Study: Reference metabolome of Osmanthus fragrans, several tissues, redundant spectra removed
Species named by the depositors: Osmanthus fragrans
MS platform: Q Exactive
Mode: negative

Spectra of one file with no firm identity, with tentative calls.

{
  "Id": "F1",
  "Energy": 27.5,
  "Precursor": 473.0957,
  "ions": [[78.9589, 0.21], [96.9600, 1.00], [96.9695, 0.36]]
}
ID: Reads as inorganic or metal-containing ion.

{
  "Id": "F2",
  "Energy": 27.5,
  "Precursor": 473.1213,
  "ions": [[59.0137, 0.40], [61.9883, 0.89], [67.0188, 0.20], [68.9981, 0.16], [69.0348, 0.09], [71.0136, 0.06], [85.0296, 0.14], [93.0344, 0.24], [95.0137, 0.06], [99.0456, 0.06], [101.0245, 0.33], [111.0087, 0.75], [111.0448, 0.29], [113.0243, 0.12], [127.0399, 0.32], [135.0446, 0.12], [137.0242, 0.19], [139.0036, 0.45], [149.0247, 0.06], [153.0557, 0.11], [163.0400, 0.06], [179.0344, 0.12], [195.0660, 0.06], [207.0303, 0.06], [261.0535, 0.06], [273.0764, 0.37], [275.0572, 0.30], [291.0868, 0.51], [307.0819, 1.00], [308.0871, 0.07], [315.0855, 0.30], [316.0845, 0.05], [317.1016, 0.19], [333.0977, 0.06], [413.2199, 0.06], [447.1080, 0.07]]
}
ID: Fragments with one fitting formula: 153.0557 C8H9O3-, 113.0243 C5H5O3-, 111.0087 C5H3O3-, 101.0245 C4H5O3-, 99.0456 C5H7O2-, 95.0137 C5H3O2-, 93.0344 C6H5O-, 85.0296 C4H5O2-, 71.0136 C3H3O2-, 69.0348 C4H5O-, 67.0188 C4H3O-, 59.0137 C2H3O2-. Possible markers: 93.0344 (phenolate). Formula: undetermined. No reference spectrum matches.

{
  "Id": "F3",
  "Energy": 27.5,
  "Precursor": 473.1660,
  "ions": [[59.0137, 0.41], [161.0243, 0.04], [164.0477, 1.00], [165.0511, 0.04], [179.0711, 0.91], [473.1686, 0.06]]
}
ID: Tentatively C=CCc1cc(OC)c(O)c(OC2OC(COC3OCC(O)(CO)C3O)C(O)C(O)C2O)c1 or a related isomer (C21H30O12, [M-H]-). Class: Organooxygen compounds.
Peak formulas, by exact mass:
473.1686 = C21H29O12- (precursor)
179.0711 = C10H11O3-
164.0477 = C9H8O3-•
161.0243 = C9H5O3-
59.0137 = C2H3O2-

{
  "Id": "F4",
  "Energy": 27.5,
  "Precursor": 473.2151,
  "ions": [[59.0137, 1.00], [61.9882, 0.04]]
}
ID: Fragments with one fitting formula: 59.0137 C2H3O2-. Ranked ion formulas (unconfirmed): C21H33N2O10-, score 0.23. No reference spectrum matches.

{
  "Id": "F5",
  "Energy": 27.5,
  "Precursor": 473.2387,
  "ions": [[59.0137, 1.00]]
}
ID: Tentative composition C23H37O10-.
Peak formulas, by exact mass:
59.0137 = C2H3O2-

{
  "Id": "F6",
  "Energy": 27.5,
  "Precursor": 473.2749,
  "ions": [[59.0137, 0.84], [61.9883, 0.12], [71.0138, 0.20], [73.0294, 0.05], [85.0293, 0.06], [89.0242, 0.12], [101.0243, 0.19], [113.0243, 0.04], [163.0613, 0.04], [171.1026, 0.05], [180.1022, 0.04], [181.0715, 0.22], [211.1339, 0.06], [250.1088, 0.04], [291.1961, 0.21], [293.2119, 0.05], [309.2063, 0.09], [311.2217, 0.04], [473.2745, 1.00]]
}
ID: Fragments with one fitting formula: 101.0243 C4H5O3-, 89.0242 C3H5O3-, 85.0293 C4H5O2-, 73.0294 C3H5O2-, 71.0138 C3H3O2-, 59.0137 C2H3O2-. Formula: undetermined. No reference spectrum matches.

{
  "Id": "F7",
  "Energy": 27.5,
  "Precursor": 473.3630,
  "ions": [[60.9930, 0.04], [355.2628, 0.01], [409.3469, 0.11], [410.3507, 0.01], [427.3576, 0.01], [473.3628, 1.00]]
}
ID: Ion formula C30H49O4-; adduct and structure open.

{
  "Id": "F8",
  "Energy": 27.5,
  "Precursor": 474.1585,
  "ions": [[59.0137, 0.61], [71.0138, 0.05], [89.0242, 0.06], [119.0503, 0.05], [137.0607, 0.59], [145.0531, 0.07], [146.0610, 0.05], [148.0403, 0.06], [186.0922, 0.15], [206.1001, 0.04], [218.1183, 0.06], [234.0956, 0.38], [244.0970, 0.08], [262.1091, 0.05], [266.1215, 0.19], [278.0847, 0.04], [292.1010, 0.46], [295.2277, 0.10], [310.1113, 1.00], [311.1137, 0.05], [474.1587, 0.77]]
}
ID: Fragments with one fitting formula: 148.0403 C8H6NO2-, 89.0242 C3H5O3-, 71.0138 C3H3O2-, 59.0137 C2H3O2-. Formula: undetermined. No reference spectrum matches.

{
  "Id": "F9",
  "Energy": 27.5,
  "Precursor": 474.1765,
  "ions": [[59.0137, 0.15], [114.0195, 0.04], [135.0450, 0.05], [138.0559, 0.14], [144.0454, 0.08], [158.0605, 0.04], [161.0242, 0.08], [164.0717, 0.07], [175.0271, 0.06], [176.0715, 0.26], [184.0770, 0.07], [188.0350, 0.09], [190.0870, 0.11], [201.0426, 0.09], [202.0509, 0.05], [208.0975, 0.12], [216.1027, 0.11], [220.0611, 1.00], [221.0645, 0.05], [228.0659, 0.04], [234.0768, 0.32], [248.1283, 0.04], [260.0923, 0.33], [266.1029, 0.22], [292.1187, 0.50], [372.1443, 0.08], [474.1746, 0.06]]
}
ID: Tentative composition C24H28NO9-.
Peak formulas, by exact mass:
474.1746 = C24H28NO9- (precursor)
234.0768 = C12H12NO4-
220.0611 = C11H10NO4-
216.1027 = C13H14NO2-
208.0975 = C11H14NO3-
202.0509 = C11H8NO3-
190.0870 = C11H12NO2-
188.0350 = C10H6NO3-
184.0770 = C12H10NO-
176.0715 = C10H10NO2-
164.0717 = C9H10NO2-
161.0242 = C9H5O3-
158.0605 = C10H8NO-
144.0454 = C9H6NO-
138.0559 = C7H8NO2-
135.0450 = C8H7O2-
114.0195 = C4H4NO3-
59.0137 = C2H3O2-

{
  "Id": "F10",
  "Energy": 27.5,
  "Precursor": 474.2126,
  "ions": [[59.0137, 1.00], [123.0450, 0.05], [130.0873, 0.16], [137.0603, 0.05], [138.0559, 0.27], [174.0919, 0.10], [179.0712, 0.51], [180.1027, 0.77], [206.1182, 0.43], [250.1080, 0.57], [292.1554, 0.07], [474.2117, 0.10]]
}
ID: Fragments with one fitting formula: 130.0873 C6H12NO2-, 59.0137 C2H3O2-. Formula: undetermined. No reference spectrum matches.

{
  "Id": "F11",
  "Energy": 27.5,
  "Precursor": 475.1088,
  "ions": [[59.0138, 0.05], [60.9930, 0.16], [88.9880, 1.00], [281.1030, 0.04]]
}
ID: Fragments with one fitting formula: 59.0138 C2H3O2-. Ranked ion formulas (unconfirmed): C24H19N4O5S-, score 0.20. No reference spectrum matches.

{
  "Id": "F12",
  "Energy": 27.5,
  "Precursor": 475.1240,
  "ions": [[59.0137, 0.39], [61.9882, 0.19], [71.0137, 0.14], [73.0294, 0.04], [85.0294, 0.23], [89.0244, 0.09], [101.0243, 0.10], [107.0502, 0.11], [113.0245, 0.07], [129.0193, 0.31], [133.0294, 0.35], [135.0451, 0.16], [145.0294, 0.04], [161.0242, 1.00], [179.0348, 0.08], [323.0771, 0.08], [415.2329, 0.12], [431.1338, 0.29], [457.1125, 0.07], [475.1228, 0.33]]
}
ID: Tentative composition C23H23O11-.
Peak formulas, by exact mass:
475.1228 = C23H23O11- (precursor)
323.0771 = C15H15O8-
179.0348 = C9H7O4-
161.0242 = C9H5O3-
145.0294 = C9H5O2-
135.0451 = C8H7O2-
133.0294 = C8H5O2-
129.0193 = C5H5O4-
113.0245 = C5H5O3-
107.0502 = C7H7O-
101.0243 = C4H5O3-
89.0244 = C3H5O3-
85.0294 = C4H5O2-
73.0294 = C3H5O2-
71.0137 = C3H3O2-
59.0137 = C2H3O2-

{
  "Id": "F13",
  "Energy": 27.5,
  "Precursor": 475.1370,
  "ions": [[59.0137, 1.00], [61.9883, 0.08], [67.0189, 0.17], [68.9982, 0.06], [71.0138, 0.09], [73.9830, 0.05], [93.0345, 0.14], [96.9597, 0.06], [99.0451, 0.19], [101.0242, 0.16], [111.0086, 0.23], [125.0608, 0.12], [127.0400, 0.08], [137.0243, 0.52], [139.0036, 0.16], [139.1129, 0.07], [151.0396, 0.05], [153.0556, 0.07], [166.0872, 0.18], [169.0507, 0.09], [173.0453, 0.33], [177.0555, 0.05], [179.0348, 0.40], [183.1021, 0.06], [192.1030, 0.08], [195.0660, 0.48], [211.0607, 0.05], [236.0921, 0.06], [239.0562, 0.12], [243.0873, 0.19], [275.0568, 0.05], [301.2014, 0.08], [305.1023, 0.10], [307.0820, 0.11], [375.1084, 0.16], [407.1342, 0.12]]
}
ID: Fragments with one fitting formula: 153.0556 C8H9O3-, 139.1129 C9H15O-, 137.0243 C7H5O3-, 127.0400 C6H7O3-, 125.0608 C7H9O2-, 111.0086 C5H3O3-, 101.0242 C4H5O3-, 99.0451 C5H7O2-, 93.0345 C6H5O-, 71.0138 C3H3O2-, 67.0189 C4H3O-, 59.0137 C2H3O2-. Possible markers: 137.0243 (hydroxybenzoate). Formula: undetermined. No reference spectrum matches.

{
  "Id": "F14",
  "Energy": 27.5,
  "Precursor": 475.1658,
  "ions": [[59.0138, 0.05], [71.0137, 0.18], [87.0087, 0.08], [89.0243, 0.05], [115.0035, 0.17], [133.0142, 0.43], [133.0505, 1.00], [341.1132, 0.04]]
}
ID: Fragments with one fitting formula: 115.0035 C4H3O4-, 89.0243 C3H5O3-, 87.0087 C3H3O3-, 71.0137 C3H3O2-. Formula: undetermined. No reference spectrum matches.

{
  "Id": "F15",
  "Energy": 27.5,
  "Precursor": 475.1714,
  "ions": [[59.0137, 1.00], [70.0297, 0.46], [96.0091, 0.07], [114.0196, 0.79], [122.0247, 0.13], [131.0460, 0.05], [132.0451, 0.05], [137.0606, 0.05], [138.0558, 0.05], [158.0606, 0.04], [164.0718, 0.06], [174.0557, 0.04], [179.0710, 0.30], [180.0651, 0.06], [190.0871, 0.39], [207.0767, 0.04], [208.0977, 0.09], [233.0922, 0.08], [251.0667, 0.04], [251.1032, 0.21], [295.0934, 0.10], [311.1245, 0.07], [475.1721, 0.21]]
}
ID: Fragments with one fitting formula: 114.0196 C4H4NO3-, 96.0091 C4H2NO2-, 70.0297 C3H4NO-, 59.0137 C2H3O2-. Formula: undetermined. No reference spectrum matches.

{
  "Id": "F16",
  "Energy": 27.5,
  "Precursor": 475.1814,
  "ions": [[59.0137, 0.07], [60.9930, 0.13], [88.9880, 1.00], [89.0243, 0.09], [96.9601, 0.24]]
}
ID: Fragments with one fitting formula: 89.0243 C3H5O3-, 59.0137 C2H3O2-. Formula: undetermined. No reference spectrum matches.
